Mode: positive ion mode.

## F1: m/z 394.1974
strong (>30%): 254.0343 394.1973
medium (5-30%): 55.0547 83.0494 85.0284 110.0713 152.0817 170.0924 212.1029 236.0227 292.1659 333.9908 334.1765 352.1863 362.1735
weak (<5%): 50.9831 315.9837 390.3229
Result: Precursor loses C2H2O to 352.1863, C2H4O2 to 334.1765. Low-mass fragments fit 170.0924 C7H12N3O2+, 152.0817 C7H10N3O+, 110.0713 C5H8N3+, 85.0284 C4H5O2+, 83.0494 C5H7O+, 55.0547 C4H7+. No confident formula. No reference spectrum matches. Retention 40 s.

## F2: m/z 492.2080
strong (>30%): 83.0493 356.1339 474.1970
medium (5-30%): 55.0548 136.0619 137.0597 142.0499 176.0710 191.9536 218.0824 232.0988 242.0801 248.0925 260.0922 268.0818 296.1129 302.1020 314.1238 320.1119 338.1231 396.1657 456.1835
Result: Ion formula probably C21H34NO12+. Retention 34 s.
Fragment ions: 474.1970 = C21H32NO11+ (H2O lost); 396.1657 = C19H26NO8+ (C2H8O4 lost); 356.1339 = C16H22NO8+; 314.1238 = C14H20NO7+; 296.1129 = C14H18NO6+; 268.0818 = C12H14NO6+; 260.0922 = C14H14NO4+; 248.0925 = C13H14NO4+; 191.9536 = C4O9+•; 176.0710 = C10H10NO2+; 142.0499 = C6H8NO3+; 137.0597 = C8H9O2+; 83.0493 = C5H7O+; 55.0548 = C4H7+

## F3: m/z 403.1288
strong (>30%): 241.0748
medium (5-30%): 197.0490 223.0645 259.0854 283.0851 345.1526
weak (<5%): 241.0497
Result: Precursor loses C6H10O5 to 241.0748, C6H12O6 to 223.0645. Formula candidates: C14H29O9P2+ 0.60; C15H23N4O7S+ 0.15. If right, neutral C14H28O9P2, [M+H]+. Under C14H29O9P2+: peaks explained: 283.0851 C10H21O5P2+, 259.0854 C8H21O5P2+, 241.0748 C8H19O4P2+, 223.0645 C8H17O3P2+, 197.0490 C6H15O3P2+. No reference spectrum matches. Retention 35 s.

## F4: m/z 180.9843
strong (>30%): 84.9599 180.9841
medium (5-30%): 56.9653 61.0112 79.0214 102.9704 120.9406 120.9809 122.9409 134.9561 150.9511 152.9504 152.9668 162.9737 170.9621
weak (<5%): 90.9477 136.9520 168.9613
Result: Likely inorganic or metal-containing ion. Retention 30 s.

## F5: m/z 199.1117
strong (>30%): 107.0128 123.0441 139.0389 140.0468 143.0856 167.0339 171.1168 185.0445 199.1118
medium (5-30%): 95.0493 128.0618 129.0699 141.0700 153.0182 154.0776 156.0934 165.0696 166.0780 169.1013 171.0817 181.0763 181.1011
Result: Ion formula C14H15O+; adduct and structure open. Retention 42 s.

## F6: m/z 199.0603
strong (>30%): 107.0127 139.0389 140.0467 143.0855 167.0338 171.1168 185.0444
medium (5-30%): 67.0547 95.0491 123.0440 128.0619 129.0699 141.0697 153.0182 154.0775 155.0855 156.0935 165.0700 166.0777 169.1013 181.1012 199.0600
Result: Ion C9H11O5+, likely [M+H]+ of C9H10O5; structure open. Retention 39 s.
Candidates for C9H10O5 [M+H]+, with the chance of each: COC(=O)c1cc(O)c(O)c(OC)c1 28%; not listed 72%
Fragment ions: 199.0600 = C9H11O5+ (precursor); 185.0444 = C8H9O5+ (CH2 lost); 167.0338 = C8H7O4+ (CH4O lost); 153.0182 = C7H5O4+ (C2H6O lost); 140.0467 = C7H8O3+•; 139.0389 = C7H7O3+ (C2H4O2 lost); 123.0440 = C7H7O2+ (C2H4O3 lost); 95.0491 = C6H7O+; 67.0547 = C5H7+

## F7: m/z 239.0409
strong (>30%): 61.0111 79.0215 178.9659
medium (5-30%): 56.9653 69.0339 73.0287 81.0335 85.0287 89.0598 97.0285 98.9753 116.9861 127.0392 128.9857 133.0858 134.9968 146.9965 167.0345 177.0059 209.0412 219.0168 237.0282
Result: Ion formula probably C8H15O4S2+. Retention 37 s.
Fragment ions: 133.0858 = C6H13O3+; 127.0392 = C6H7O3+; 98.9753 = H3O4S+; 97.0285 = C5H5O2+; 89.0598 = C4H9O2+; 85.0287 = C4H5O2+; 81.0335 = C5H5O+; 79.0215 = C2H7OS+; 73.0287 = C3H5O2+; 69.0339 = C4H5O+; 61.0111 = C2H5S+

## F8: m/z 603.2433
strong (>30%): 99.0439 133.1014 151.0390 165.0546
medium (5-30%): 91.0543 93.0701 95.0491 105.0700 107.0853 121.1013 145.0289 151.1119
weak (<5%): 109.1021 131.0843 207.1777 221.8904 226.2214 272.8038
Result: Formula candidates: C31H39O12+ 0.74. If right, neutral C31H38O12, [M+H]+. Under C31H39O12+: main product ions: 165.0546 C9H9O3+, 151.1119 C10H15O+, 151.0390 C8H7O3+, 145.0289 C9H5O2+, 133.1014 C10H13+, 121.1013 C9H13+, 109.1021 C8H13+, 107.0853 C8H11+, 105.0700 C8H9+, 99.0439 C5H7O2+, 95.0491 C6H7O+, 93.0701 C7H9+, 91.0543 C7H7+. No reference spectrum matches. Retention 54 s.

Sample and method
MS platform: Q Exactive
Preparation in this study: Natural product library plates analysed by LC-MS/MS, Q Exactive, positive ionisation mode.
This injection: material: natural product library plate; method: Q Exactive, positive mode
Title: NIH NPAC ACONN Natural Products - Q-Exactive - Positive
MassIVE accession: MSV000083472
